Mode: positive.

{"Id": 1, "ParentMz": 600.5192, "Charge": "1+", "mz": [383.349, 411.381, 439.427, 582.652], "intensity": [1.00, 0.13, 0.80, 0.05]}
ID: The ion is C35H70NO6+. A better scan would help confirm this. Retention 3633 s.

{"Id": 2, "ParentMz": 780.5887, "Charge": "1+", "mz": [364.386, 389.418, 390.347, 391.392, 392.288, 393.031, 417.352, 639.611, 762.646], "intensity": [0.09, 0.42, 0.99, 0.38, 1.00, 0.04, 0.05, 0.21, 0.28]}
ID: The ion is C45H83NO7P+. Retention 3625 s.

{"Id": 3, "ParentMz": 565.5651, "Charge": "1+", "mz": [281.295, 282.279, 299.306, 309.326, 310.310, 327.337, 565.568], "intensity": [0.26, 0.97, 0.47, 0.27, 1.00, 0.44, 0.06], "annotation": ["C18H37N2+", "C18H36NO+", "C18H39N2O+", "C20H41N2+", "C20H40NO+", "C20H43N2O+", "C36H73N2O2+ (precursor)"]}
ID: [M+H]+ of C36H72N2O2; probably N-[2-(hexadecanoylamino)ethyl]octadecanamide, CCCCCCCCCCCCCCCCCC(=O)NCCNC(=O)CCCCCCCCCCCCCCC or a near isomer. Likely class: Fatty Acyls. Retention 3656 s.
Candidates for C36H72N2O2 [M+H]+, with the chance of each: N-[2-(hexadecanoylamino)ethyl]octadecanamide, CCCCCCCCCCCCCCCCCC(=O)NCCNC(=O)CCCCCCCCCCCCCCC, p=73% | none of these, p=27%

{"Id": 4, "ParentMz": 663.4525, "Charge": "1+", "mz": [495.266, 551.329, 607.392, 663.454], "intensity": [0.23, 0.80, 1.00, 0.45], "annotation": ["C30H40O4P+", "C34H48O4P+", "C38H56O4P+", "C42H64O4P+ (precursor)"]}
ID: [M+H]+ of C42H63O4P, probably Tris(2,4-di-tert-butylphenyl)phosphate, CC(C)(C)c1ccc(OP(=O)(Oc2ccc(C(C)(C)C)cc2C(C)(C)C)Oc2ccc(C(C)(C)C)cc2C(C)(C)C)c(C(C)(C)C)c1. Likely class: Organic phosphoric acids and derivatives. Retention 3670 s.
Candidates for C42H63O4P [M+H]+, with the chance of each: Tris(2,4-di-tert-butylphenyl)phosphate, CC(C)(C)c1ccc(OP(=O)(Oc2ccc(C(C)(C)C)cc2C(C)(C)C)Oc2ccc(C(C)(C)C)cc2C(C)(C)C)c(C(C)(C)C)c1, p=78% | none of these, p=22%

{"Id": 5, "ParentMz": 607.3912, "Charge": "1+", "mz": [383.141, 439.203, 495.266, 551.329], "intensity": [0.06, 0.38, 1.00, 0.23], "annotation": ["C22H24O4P+", "C26H32O4P+", "C30H40O4P+", "C34H48O4P+"]}
ID: Likely formula C38H55O4P ([M+H]+, ion C38H56O4P+). Likely class: Organic phosphoric acids and derivatives. Retention 3609 s.
Candidates for C38H55O4P [M+H]+, with the chance of each: CC(C)(C)c1ccc(OP(=O)(Oc2ccc(C(C)(C)C)cc2C(C)(C)C)Oc2ccc(C(C)(C)C)cc2C(C)(C)C)cc1 (in silico), p=16% | (2-tert-butylphenyl) bis(2,4-ditert-butylphenyl) phosphate, CC(C)(C)c1ccc(OP(=O)(Oc2ccccc2C(C)(C)C)Oc2ccc(C(C)(C)C)cc2C(C)(C)C)c(C(C)(C)C)c1, p=4% | none of these, p=80%

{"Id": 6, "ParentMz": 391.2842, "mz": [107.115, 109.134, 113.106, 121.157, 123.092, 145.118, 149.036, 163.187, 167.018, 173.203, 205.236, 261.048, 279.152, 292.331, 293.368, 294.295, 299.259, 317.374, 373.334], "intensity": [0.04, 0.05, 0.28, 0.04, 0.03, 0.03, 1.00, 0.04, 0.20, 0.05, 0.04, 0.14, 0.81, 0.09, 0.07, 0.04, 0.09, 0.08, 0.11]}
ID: The ion is C24H39O4+. A better scan would help confirm this. Some main peaks are unassigned, so the spectrum may be mixed. Retention 3611 s.

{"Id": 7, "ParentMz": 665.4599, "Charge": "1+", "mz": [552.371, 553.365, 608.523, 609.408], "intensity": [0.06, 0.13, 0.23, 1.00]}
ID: [M+H]+ of C42H63O4P, probably Tris(2,4-di-tert-butylphenyl)phosphate, CC(C)(C)c1ccc(OP(=O)(Oc2ccc(C(C)(C)C)cc2C(C)(C)C)Oc2ccc(C(C)(C)C)cc2C(C)(C)C)c(C(C)(C)C)c1. The selected precursor is its M+2 isotope peak. Retention 3608 s.

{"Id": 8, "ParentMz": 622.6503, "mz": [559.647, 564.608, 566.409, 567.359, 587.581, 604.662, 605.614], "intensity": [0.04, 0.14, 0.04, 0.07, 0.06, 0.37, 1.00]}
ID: Reads as inorganic or metal-containing ion. Retention 3683 s.

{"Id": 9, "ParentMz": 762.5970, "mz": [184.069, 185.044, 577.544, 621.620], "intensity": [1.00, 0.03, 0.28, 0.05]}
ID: The ion is C42H85NO8P+. Some main peaks are unassigned, so the spectrum may be mixed. Retention 3682 s.

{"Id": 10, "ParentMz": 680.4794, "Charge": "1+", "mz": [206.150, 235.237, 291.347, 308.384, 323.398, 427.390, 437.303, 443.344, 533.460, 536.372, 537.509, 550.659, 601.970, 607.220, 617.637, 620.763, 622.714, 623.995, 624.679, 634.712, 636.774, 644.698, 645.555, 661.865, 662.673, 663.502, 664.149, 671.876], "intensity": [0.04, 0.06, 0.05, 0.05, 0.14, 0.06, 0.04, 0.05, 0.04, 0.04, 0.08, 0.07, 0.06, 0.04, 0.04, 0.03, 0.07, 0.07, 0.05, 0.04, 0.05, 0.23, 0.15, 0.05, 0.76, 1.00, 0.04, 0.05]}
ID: Tentative composition C42H67NO4P+. Another ion of the same compound would help confirm this. Some main peaks are unassigned, so the spectrum may be mixed. Retention 3607 s.

{"Id": 11, "ParentMz": 766.5772, "mz": [184.035, 361.234, 378.230, 392.267, 406.296, 625.512, 748.621], "intensity": [0.05, 0.21, 0.07, 0.06, 1.00, 0.04, 0.16], "annotation": ["", "", "", "", "C24H40NO4+", "", ""]}
ID: Tentatively the lipid PC 36:3 (C44H82NO8P, [M+H-H2O]+). A better scan would help confirm this. Retention 3620 s.

{"Id": 12, "ParentMz": 663.4529, "Charge": "1+", "mz": [439.203, 495.266, 551.329, 607.392], "intensity": [0.13, 1.00, 0.76, 0.21], "annotation": ["C26H32O4P+", "C30H40O4P+", "C34H48O4P+", "C38H56O4P+"]}
ID: [M+H]+ of C42H63O4P; probably Tris(2,4-di-tert-butylphenyl)phosphate, CC(C)(C)c1ccc(OP(=O)(Oc2ccc(C(C)(C)C)cc2C(C)(C)C)Oc2ccc(C(C)(C)C)cc2C(C)(C)C)c(C(C)(C)C)c1 or a near isomer. Likely class: Organic phosphoric acids and derivatives. Retention 3605 s.
Candidates for C42H63O4P [M+H]+, with the chance of each: Tris(2,4-di-tert-butylphenyl)phosphate, CC(C)(C)c1ccc(OP(=O)(Oc2ccc(C(C)(C)C)cc2C(C)(C)C)Oc2ccc(C(C)(C)C)cc2C(C)(C)C)c(C(C)(C)C)c1, p=40% | tris(3,5-ditert-butylphenyl) phosphate, CC(C)(C)c1cc(OP(=O)(Oc2cc(C(C)(C)C)cc(C(C)(C)C)c2)Oc2cc(C(C)(C)C)cc(C(C)(C)C)c2)cc(C(C)(C)C)c1, p=4% | none of these, p=56%

{"Id": 13, "ParentMz": 768.5881, "Charge": "1+", "mz": [93.070, 95.085, 109.101, 121.101, 123.117, 135.117, 184.073, 266.284, 280.300, 341.305, 363.290, 364.261, 365.304, 377.306, 378.277, 379.321, 390.277, 391.321, 405.336, 627.529], "intensity": [0.03, 0.09, 0.07, 0.04, 0.03, 0.04, 1.00, 0.03, 0.07, 0.03, 0.05, 0.08, 0.04, 0.05, 0.12, 0.21, 0.03, 0.74, 0.47, 0.06], "annotation": ["", "C7H11+", "C8H13+", "C9H13+", "", "C10H15+", "C5H15NO4P+", "", "C19H38N+", "", "C23H39O3+", "C18H39NO4P+", "", "C24H41O3+", "C19H41NO4P+", "C24H43O3+", "", "C25H43O3+", "C26H45O3+", ""]}
ID: Tentative composition C44H83NO7P+. Likely class: Glycerophospholipids. Retention 3646 s.

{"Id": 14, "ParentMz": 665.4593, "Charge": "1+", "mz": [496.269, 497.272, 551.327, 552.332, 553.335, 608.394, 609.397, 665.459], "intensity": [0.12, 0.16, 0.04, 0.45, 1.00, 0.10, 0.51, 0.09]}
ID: Tentative composition C42H64O4P+. The selected precursor is its M+2 isotope peak. Retention 3672 s.

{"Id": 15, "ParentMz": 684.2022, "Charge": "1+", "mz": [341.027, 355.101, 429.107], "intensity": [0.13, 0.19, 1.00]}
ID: Reads as siloxane background ion. A better scan would help confirm this. Retention 3705 s.

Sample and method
Source: Homo sapiens
Instrument: LTQ Orbitrap Velos
Sample: time: 24 h; extract: MPLEx chloroform phase (lipids); treatment: icMERS-CoV infection; method: lipidomics, positive mode, HSS T3 column, LTQ Orbitrap Velos; material: primary human microvascular endothelial cells
Title: Primary human microvascular endothelial cells lipidome response to an icMERS (GNPS)
Tags: omics, lipidomics, MERS-CoV
